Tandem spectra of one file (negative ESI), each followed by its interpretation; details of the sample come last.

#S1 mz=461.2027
59.0138 : 100% [C2H3O2-]; 429.1537 : 53%; 283.2635 : 34%; 97.0658 : 26% [C6H9O-]; 113.0614 : 21% [C6H9O2-]; 223.7919 : 20%
Result: The ion is C21H33O11-. A better scan would help confirm this. (p = 0.96) The spectrum may be mixed. Retention time: 6.3 min. CE 30.

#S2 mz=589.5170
283.2633 : 100% [C18H35O2-]; 589.5125 : 47% [C36H70NaO4- (precursor)]; 395.2741 : 16%; 165.0883 : 15%; 100.9346 : 15%
Result: Tentative composition C36H70NaO4-. Another ion of the same compound would help confirm this. (p = 0.89). Retention time: 6.3 min. CE 30.

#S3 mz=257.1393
257.1400 : 100% [C13H21O5- (precursor)]; 73.0294 : 36% [C3H5O2-]; 87.0090 : 33% [C3H3O3-]; 213.1129 : 32% [C11H17O4-]; 197.0816 : 32% [C10H13O4-]; 97.0660 : 27% [C6H9O-]; 83.0500 : 24% [C5H7O-]; 131.8856 : 24%
Result: Tentative composition C13H21O5-. (p = 0.86) The spectrum may be mixed. Retention time: 6.3 min. CE 30.

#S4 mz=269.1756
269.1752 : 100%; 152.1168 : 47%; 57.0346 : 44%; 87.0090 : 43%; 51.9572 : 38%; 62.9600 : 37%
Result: Tentative composition C15H25O4-. The spectrum may be mixed. Retention time: 6.3 min. CE 30.

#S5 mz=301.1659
59.0138 : 100% [C2H3O2-]; 301.1660 : 22% [C15H25O6- (precursor)]; 179.2296 : 18%; 130.8605 : 16%; 87.0086 : 16% [C3H3O3-]; 162.0215 : 15%
Result: Tentative composition C15H25O6-. (p = 0.54) The spectrum may be mixed. Retention time: 6.3 min. CE 30.

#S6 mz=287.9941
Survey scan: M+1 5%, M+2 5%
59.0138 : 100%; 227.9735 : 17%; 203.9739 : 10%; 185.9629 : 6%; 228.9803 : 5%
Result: Precursor loses C2H4O2 to 227.9735. Ranked ion formulas (unconfirmed): C8H8N3O5P2-, score 0.67; C6H11NO8PS-, score 0.21. The first would be C8H9N3O5P2 as [M-H]-. Under C8H8N3O5P2-: main product ions: 227.9735 C6H4N3O3P2-, 203.9739 C4H4N3O3P2-, 59.0138 C2H3O2-. Retention time: 6.3 min. CE 30.

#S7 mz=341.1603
87.0089 : 100% [C3H3O3-]; 59.0139 : 99% [C2H3O2-]; 69.1000 : 68%; 112.9843 : 58%
Result: Tentative composition C17H25O7-. (p = 0.89) The spectrum may be mixed. Retention time: 6.4 min. CE 30.

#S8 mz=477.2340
59.0138 : 100% [C2H3O2-]; 145.8862 : 21%; 464.2875 : 21%; 376.8156 : 20%; 87.0092 : 20% [C3H3O3-]; 296.0418 : 19%
Result: Tentative composition C22H37O11-. A better scan would help confirm this. (p = 0.84) The spectrum may be mixed. Retention time: 6.3 min. CE 30.

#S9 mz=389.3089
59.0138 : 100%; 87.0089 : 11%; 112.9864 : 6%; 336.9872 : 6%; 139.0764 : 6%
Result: Ranked ion formulas (unconfirmed): C22H45O3S-, score 0.33. The spectrum may be mixed. Retention time: 6.3 min. CE 30.

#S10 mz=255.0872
87.0086 : 100% [C3H3O3-]; 103.0374 : 66%
Result: The ion is C12H15O6-. A better scan would help confirm this. (p = 0.92) The spectrum may be mixed. Retention time: 6.3 min. CE 30.

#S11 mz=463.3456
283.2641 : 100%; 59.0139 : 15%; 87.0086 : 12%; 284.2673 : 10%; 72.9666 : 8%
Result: Ranked ion formulas (unconfirmed): C25H51O5S-, score 0.30. The spectrum may be mixed. Retention time: 6.3 min. CE 30.

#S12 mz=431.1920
59.0138 : 100% [C2H3O2-]; 87.0087 : 39% [C3H3O3-]; 407.8131 : 27%; 93.0702 : 24% [C7H9-]; 155.1361 : 24%; 111.8543 : 22%; 92.1112 : 19%
Result: Tentative composition C20H31O10-. (p = 0.59) The spectrum may be mixed. Retention time: 6.4 min. CE 30.

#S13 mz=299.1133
217.0040 : 100%; 59.0139 : 87% [C2H3O2-]; 87.0090 : 86% [C3H3O3-]
Result: Tentative composition C14H19O7-. (p = 0.85) The spectrum may be mixed. Retention time: 6.3 min. CE 30.

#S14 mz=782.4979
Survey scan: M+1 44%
269.2484 : 100% [C17H33O2-]; 315.1963 : 29% [C20H27O3-]; 281.2482 : 26% [C18H33O2-]; 196.0386 : 17% [C5H11NO5P-]; 293.2128 : 16% [C18H29O3-]; 481.5796 : 15%; 279.2373 : 15%; 782.4923 : 14% [C42H73NO10P- (precursor)]; 140.0117 : 14% [C2H7NO4P-]
Result: Likely formula C42H74NO10P ([M-H]-, ion C42H73NO10P-). Likely class: Glycerophospholipids. (p = 0.71). Retention time: 6.3 min. CE 30.
Structure candidates for C42H74NO10P [M-H]-, most likely first: CCCCCCCCCCCCCCCCC(=O)OCC(COP(=O)(O)OCCN)OC(=O)CCCC=CCC1C=CC(=O)C1C=CC(O)CCCCC (in silico) (10%) | CCCCCCCCCCCCCCCCC(=O)OC(COC(=O)CCCC=CCC1C=CC(=O)C1C=CC(O)CCCCC)COP(=O)(O)OCCN (in silico) (9%) | something else (81%)

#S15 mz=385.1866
59.0138 : 100% [C2H3O2-]; 87.0088 : 35% [C3H3O3-]; 145.0175 : 35%; 153.8384 : 30%
Result: Tentative composition C19H29O8-. (p = 0.64) The spectrum may be mixed. Retention time: 6.3 min. CE 30.

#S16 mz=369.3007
99.0087 : 100% [C4H3O3-]; 59.0138 : 55% [C2H3O2-]; 323.3318 : 25%; 332.3860 : 20%
Result: Tentative composition C22H41O4-. (p = 0.61) The spectrum may be mixed. Retention time: 6.3 min. CE 30.
Structure candidates for C22H42O4 [M-H]-, most likely first: 4-octadecoxy-4-oxobutanoic acid, CCCCCCCCCCCCCCCCCCOC(=O)CCC(=O)O (31%) | 4-(16-methylheptadecoxy)-4-oxobutanoic acid, CC(C)CCCCCCCCCCCCCCCOC(=O)CCC(=O)O (7%) | something else (62%)

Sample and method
Source: Caenorhabditis elegans
Mass spectrometer: Thermo Orbitrap ID-X Tribrid
Method: negative mode lipidomics, C18
Genotype: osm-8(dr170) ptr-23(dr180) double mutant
Time: day 1 adult
Medium: NGM plates with OP50, 51 mM NaCl
Material: whole worms (day 1 adults)
This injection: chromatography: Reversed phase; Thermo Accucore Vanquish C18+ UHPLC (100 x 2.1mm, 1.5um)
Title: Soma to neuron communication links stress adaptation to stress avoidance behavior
